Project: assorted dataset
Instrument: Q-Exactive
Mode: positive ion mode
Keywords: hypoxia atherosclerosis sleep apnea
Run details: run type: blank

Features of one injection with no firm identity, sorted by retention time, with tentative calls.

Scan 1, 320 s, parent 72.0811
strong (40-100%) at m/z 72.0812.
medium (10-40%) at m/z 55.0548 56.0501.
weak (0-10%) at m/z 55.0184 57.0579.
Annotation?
C4H10N+; most likely C4H9N as [M+H]+. No structure assigned. (p = 0.91).
Possible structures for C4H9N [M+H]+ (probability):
- Pyrrolidine, C1CCNC1 26%
- 3-Buten-1-amine, C=CCCN 8%
- cyclopropyl(methanidyl)azanium, [CH2-][NH2+]C1CC1 3%
- something else 63%
Assigned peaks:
- m/z 55.0548 C4H7+ (NH3 lost)
- m/z 56.0501 C3H6N+ (CH4 lost)
- m/z 72.0812 C4H10N+ precursor

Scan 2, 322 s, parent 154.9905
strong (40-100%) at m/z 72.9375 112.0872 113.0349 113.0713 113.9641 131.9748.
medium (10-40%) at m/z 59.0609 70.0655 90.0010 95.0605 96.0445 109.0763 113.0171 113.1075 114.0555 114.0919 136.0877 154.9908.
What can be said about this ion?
Likely iron adduct ion: FeC4H7N2O+. A better scan would help confirm this. (p = 0.92)

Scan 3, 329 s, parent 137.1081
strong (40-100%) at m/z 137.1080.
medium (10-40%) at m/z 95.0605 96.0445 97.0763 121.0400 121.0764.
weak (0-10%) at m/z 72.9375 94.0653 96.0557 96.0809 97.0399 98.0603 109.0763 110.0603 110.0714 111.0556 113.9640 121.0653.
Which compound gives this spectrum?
Best ion formula, uncertain: C8H13N2+. This spectrum alone may not be enough to confirm it.

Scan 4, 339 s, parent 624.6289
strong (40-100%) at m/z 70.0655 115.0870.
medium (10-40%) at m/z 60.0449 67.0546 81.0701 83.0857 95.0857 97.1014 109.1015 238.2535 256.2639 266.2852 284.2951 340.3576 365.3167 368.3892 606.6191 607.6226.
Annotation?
The ion is C40H82NO3+. Likely class: Sphingolipids. (p = 0.96).
Assigned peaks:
- m/z 60.0449 C2H6NO+
- m/z 67.0546 C5H7+
- m/z 70.0655 C4H8N+
- m/z 81.0701 C6H9+
- m/z 83.0857 C6H11+
- m/z 95.0857 C7H11+
- m/z 97.1014 C7H13+
- m/z 109.1015 C8H13+
- m/z 238.2535 C16H32N+
- m/z 256.2639 C16H34NO+
- m/z 266.2852 C18H36N+
- m/z 284.2951 C18H38NO+
- m/z 340.3576 C22H46NO+
- m/z 368.3892 C24H50NO+
- m/z 606.6191 C40H80NO2+ (H2O lost)

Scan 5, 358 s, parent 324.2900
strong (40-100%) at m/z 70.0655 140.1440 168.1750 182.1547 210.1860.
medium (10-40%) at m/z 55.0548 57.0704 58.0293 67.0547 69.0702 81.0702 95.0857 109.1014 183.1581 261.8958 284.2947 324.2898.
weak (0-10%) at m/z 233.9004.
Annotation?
C20H38NO2+; most likely C20H37NO2 as [M+H]+. No structure assigned. (p = 0.72).
Assigned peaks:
- m/z 55.0548 C4H7+
- m/z 57.0704 C4H9+
- m/z 58.0293 C2H4NO+
- m/z 67.0547 C5H7+
- m/z 69.0702 C5H9+
- m/z 70.0655 C4H8N+
- m/z 81.0702 C6H9+
- m/z 95.0857 C7H11+
- m/z 109.1014 C8H13+
- m/z 140.1440 C9H18N+
- m/z 168.1750 C11H22N+
- m/z 182.1547 C11H20NO+
- m/z 210.1860 C13H24NO+
- m/z 324.2898 C20H38NO2+ precursor

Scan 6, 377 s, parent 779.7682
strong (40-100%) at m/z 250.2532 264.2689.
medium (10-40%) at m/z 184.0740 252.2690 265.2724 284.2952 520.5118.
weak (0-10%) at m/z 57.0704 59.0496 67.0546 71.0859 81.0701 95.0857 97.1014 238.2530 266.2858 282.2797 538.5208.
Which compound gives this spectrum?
Low-mass fragments fit 97.1014 C7H13+, 95.0857 C7H11+, 81.0701 C6H9+, 71.0859 C5H11+, 67.0546 C5H7+, 59.0496 C3H7O+, 57.0704 C4H9+. Formula: undetermined. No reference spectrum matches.

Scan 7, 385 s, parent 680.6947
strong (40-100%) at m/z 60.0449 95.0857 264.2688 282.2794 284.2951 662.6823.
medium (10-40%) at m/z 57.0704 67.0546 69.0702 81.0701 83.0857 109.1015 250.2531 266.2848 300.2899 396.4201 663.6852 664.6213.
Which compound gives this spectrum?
Tentatively the lipid Cer 44:0;O2 (C44H89NO3, [M+H]+). (p = 0.58).
Assigned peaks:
- m/z 57.0704 C4H9+
- m/z 60.0449 C2H6NO+
- m/z 67.0546 C5H7+
- m/z 69.0702 C5H9+
- m/z 81.0701 C6H9+
- m/z 83.0857 C6H11+
- m/z 95.0857 C7H11+
- m/z 109.1015 C8H13+
- m/z 250.2531 C17H32N+
- m/z 264.2688 C18H34N+
- m/z 266.2848 C18H36N+
- m/z 282.2794 C18H36NO+
- m/z 284.2951 C18H38NO+
- m/z 300.2899 C18H38NO2+
- m/z 396.4201 C26H54NO+
- m/z 662.6823 C44H88NO2+ (H2O lost)

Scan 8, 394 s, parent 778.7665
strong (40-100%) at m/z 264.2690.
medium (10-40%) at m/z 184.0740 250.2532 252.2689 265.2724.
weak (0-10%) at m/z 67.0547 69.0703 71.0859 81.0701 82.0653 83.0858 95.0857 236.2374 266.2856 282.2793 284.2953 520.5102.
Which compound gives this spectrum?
Best ion formula, uncertain: C50H100NO4+. (p = 0.52).
Assigned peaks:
- m/z 67.0547 C5H7+
- m/z 69.0703 C5H9+
- m/z 71.0859 C5H11+
- m/z 81.0701 C6H9+
- m/z 82.0653 C5H8N+
- m/z 83.0858 C6H11+
- m/z 95.0857 C7H11+
- m/z 236.2374 C16H30N+
- m/z 250.2532 C17H32N+
- m/z 252.2689 C17H34N+
- m/z 264.2690 C18H34N+
- m/z 266.2856 C18H36N+
- m/z 282.2793 C18H36NO+
- m/z 284.2953 C18H38NO+
- m/z 520.5102 C34H66NO2+

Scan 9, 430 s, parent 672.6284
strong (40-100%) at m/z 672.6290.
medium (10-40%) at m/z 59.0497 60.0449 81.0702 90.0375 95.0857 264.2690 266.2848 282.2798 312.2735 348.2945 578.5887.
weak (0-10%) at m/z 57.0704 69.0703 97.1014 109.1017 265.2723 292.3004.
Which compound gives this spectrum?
The ion is C42H83NNaO3+. This ion alone may not settle the call. (p = 0.94).
Assigned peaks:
- m/z 57.0704 C4H9+
- m/z 59.0497 C3H7O+
- m/z 60.0449 C2H6NO+
- m/z 69.0703 C5H9+
- m/z 81.0702 C6H9+
- m/z 95.0857 C7H11+
- m/z 97.1014 C7H13+
- m/z 109.1017 C8H13+
- m/z 264.2690 C18H34N+
- m/z 266.2848 C18H36N+
- m/z 282.2798 C18H36NO+
- m/z 292.3004 C20H38N+
- m/z 578.5887 C38H76NO2+ (C4H7NaO lost)
- m/z 672.6290 C42H83NNaO3+ precursor

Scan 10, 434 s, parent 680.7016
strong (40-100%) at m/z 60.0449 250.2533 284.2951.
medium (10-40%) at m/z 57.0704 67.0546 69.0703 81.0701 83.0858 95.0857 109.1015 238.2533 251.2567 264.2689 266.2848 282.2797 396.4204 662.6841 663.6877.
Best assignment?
Low-mass fragments fit 109.1015 C8H13+, 95.0857 C7H11+, 83.0858 C6H11+, 81.0701 C6H9+, 69.0703 C5H9+, 67.0546 C5H7+, 60.0449 C2H6NO+, 57.0704 C4H9+. Formula: undetermined. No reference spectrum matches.

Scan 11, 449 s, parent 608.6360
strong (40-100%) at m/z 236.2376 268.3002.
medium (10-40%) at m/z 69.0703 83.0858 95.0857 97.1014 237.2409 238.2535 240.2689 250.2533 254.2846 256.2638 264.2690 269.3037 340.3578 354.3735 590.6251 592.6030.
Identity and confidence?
Best ion formula, uncertain: C40H82NO2+. A better scan would help confirm this. (p = 0.70).
Assigned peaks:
- m/z 69.0703 C5H9+
- m/z 83.0858 C6H11+
- m/z 95.0857 C7H11+
- m/z 97.1014 C7H13+
- m/z 236.2376 C16H30N+
- m/z 238.2535 C16H32N+
- m/z 240.2689 C16H34N+
- m/z 250.2533 C17H32N+
- m/z 254.2846 C17H36N+
- m/z 256.2638 C16H34NO+
- m/z 264.2690 C18H34N+
- m/z 268.3002 C18H38N+
- m/z 340.3578 C22H46NO+
- m/z 354.3735 C23H48NO+
- m/z 590.6251 C40H80NO+ (H2O lost)
- m/z 592.6030 C39H78NO2+ (CH4 lost)

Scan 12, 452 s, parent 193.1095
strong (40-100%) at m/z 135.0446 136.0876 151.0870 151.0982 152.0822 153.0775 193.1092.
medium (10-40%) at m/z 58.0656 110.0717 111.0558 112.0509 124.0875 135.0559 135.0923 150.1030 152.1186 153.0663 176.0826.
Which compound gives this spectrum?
Losses from the precursor: NH3 to 176.0826, C2H2O to 151.0982, HNCO to 150.1030. Low-mass fragments fit 152.0822 C7H10N3O+, 150.1030 C8H12N3+, 135.0923 C8H11N2+, 111.0558 C5H7N2O+, 58.0656 C3H8N+. Formula: undetermined. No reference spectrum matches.

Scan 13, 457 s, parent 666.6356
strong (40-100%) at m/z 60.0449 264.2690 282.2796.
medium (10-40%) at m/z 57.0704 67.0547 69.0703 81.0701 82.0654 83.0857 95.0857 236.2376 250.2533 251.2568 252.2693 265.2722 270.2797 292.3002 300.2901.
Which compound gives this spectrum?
Low-mass fragments fit 95.0857 C7H11+, 83.0857 C6H11+, 82.0654 C5H8N+, 81.0701 C6H9+, 69.0703 C5H9+, 67.0547 C5H7+, 60.0449 C2H6NO+, 57.0704 C4H9+. Formula: undetermined. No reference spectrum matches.

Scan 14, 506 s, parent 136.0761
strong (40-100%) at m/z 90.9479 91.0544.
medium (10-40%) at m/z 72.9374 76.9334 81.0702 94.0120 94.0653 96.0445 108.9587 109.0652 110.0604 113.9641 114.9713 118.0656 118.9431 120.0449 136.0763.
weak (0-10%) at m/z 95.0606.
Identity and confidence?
The ion is C8H10NO+.
